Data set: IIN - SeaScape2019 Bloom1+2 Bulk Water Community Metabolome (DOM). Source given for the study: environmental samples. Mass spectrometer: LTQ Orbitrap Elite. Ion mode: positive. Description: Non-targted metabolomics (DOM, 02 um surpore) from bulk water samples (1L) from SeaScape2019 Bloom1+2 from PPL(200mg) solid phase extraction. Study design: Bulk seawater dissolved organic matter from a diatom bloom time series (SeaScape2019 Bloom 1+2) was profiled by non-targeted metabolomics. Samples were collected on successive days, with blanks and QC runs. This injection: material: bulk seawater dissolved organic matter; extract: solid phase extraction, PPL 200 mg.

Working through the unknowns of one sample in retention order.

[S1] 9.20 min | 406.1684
strong (>30%): 185.0806 [C9H13O4+] 234.1484 [C14H20NO2+] 376.2023
medium (5-30%): 126.0553 152.0714 188.1436 [C13H18N+] 342.1727 360.1844 370.1697 370.2368 374.1251 388.1763 388.2067 388.2456
Result: Best ion formula, uncertain: C17H28NO10+. Confidence 0.73.

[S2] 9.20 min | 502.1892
strong (>30%): 89.0593 [C4H9O2+] 117.0542 [C5H9O3+] 193.0492 [C10H9O4+] 237.0751 [C12H13O5+] 281.1006 [C14H17O6+] 466.2765 484.2912 502.1915 [precursor]
medium (5-30%): 136.0612 147.1018 [C7H15O3+] 207.0651 [C11H11O4+] 275.0996 [C11H17NO7+•] 379.1053 484.2305
Result: Ion C22H32NO12+, likely [M+NH4]+ of C22H28O12; structure open. Confidence 0.82.

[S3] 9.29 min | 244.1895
strong (>30%): 146.1171 [C7H16NO2+ (loss of C6H10O)] 244.1895 [precursor]
medium (5-30%): 56.0491 [C3H6N+] 59.0488 [C3H7O+] 83.0487 [C5H7O+] 98.0596 [C5H8NO+] 116.0702 [C5H10NO2+] 128.1066 [C7H14NO+] 140.1065 [C8H14NO+] 170.1171 [C9H16NO2+ (loss of C4H10O)]
weak (<5%): 154.1222 [C9H16NO+ (loss of C4H10O2)] 156.1378 [C9H18NO+ (loss of C4H8O2)]
Result: [M+H]+ of C13H25NO3; best candidate, uncertain: CC(C)(O)CON1C(C)(C)CC(=O)CC1(C)C. Confidence 0.63.
Candidates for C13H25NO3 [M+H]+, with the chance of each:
CC(C)(O)CON1C(C)(C)CC(=O)CC1(C)C: 0.63
CC(C)(O)CON1CCC(=O)C(C)(C)C1(C)C: 0.07
none of these: 0.30

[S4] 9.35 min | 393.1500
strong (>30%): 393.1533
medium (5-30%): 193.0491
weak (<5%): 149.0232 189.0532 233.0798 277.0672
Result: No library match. Ranked ion formulas (unconfirmed): C18H26NaO8+, score 0.57. Top candidate: [M+Na]+ of C18H26O8. Assuming C18H26NaO8+: assigned ions: 277.0672 C12H14NaO6+, 233.0798 C13H13O4+, 193.0491 C10H9O4+, 189.0532 C11H9O3+, 149.0232 C8H5O3+.

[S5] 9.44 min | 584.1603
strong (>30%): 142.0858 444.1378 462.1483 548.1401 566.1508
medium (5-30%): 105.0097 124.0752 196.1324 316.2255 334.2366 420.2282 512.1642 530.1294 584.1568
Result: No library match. No formula scored well. Neutral losses: H2O to 566.1508, 2 H2O to 548.1401. Small ions: 142.0858 C7H12NO2+, 124.0752 C7H10NO+.

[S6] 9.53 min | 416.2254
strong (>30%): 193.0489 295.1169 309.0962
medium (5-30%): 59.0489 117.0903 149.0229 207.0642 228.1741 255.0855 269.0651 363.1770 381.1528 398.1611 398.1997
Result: Ion C20H34NO8+, likely [M+NH4]+ of C20H30O8; structure open.

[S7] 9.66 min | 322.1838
strong (>30%): 157.0489 [C7H9O4+]
medium (5-30%): 203.0917 304.1548
Result: Ion C14H28NO7+, likely [M+NH4]+ of C14H24O7; structure open. A better scan would help confirm this. Confidence 0.89.

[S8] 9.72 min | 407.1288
strong (>30%): 407.1301 [precursor]
medium (5-30%): 335.1090 [C15H20NaO7+ (loss of C3H4O2)] 349.1243 [C16H22NaO7+ (loss of C2H2O2)]
weak (<5%): 143.1175 291.0469 [C12H12NaO7+] 349.0888 [C15H18NaO8+ (loss of C3H6O)]
Result: Best ion formula, uncertain: C18H24NaO9+. Confidence 0.69.

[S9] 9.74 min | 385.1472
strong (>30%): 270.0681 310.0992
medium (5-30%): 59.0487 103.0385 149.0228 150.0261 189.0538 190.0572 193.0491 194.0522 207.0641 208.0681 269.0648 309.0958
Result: Best ion formula, uncertain: C18H25O9+. A better scan would help confirm this. Much of the strong signal is not assigned to this ion.

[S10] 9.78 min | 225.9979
strong (>30%): 179.9931 [C8H6NS2+ (loss of CH2O2)] 207.9878 [C9H6NOS2+ (loss of H2O)] 225.9984 [precursor]
medium (5-30%): 198.0036 [C8H8NOS2+ (loss of CO)]
Result: [M+H]+ of C9H7NO2S2, probably 2-(1,3-benzothiazol-2-ylsulfanyl)acetic acid, O=C(O)CSc1nc2ccccc2s1. Class: Benzothiazoles. Confidence 0.79.
Candidates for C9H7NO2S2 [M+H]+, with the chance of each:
2-(1,3-benzothiazol-2-ylsulfanyl)acetic acid, O=C(O)CSc1nc2ccccc2s1: 0.79
none of these: 0.21

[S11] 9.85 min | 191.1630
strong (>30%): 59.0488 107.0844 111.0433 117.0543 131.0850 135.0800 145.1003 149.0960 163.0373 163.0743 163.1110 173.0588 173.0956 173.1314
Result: Best ion formula, uncertain: C10H23O3+. A better scan would help confirm this.

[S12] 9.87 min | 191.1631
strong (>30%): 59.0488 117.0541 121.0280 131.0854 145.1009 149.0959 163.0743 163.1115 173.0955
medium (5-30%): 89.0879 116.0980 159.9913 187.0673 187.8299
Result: Best ion formula, uncertain: C10H23O3+. A better scan would help confirm this.

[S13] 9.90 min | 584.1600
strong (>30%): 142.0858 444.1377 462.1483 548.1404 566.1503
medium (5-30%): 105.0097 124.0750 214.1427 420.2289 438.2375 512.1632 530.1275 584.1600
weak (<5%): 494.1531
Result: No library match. No formula scored well. Neutral losses: H2O to 566.1503, 2 H2O to 548.1404. Small ions: 142.0858 C7H12NO2+, 124.0750 C7H10NO+.

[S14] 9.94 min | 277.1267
strong (>30%): 157.0491 [C7H9O4+]
medium (5-30%): 133.0494 [C5H9O4+] 217.0854 217.1213 231.1371 259.1317
weak (<5%): 129.0178 [C5H5O4+] 149.0232 [C8H5O3+] 235.1301 259.1689
Result: Likely Triethyl citrate, CCOC(=O)CC(O)(CC(=O)OCC)C(=O)OCC or a close isomer (C12H20O7, [M+H]+). Confidence 0.78.
Candidates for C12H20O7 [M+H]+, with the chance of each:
Triethyl citrate, CCOC(=O)CC(O)(CC(=O)OCC)C(=O)OCC: 0.45
diethyl 3-hydroxy-3-(2-methoxyacetyl)pentanedioate, CCOC(=O)CC(O)(CC(=O)OCC)C(=O)COC: 0.03
none of these: 0.52

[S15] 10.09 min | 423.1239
strong (>30%): 391.0987 [C17H20NaO9+ (loss of CH4O)] 423.1231 [precursor]
medium (5-30%): 193.0491 [C10H9O4+] 333.0938 [C15H18NaO7+ (loss of C3H6O3)] 365.1197 [C16H22NaO8+ (loss of C2H2O2)]
weak (<5%): 281.1000 [C14H17O6+]
Result: Ion C18H24NaO10+, likely [M+Na]+ of C18H24O10; structure open. Class: Benzene and substituted derivatives. Confidence 0.84.
Candidates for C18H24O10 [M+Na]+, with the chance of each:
COC(=O)C1=C(O)C(C(=O)OC)C2(O)C(C(=O)OC)C(C)CC1C2C(=O)OC: 0.25
none of these: 0.75
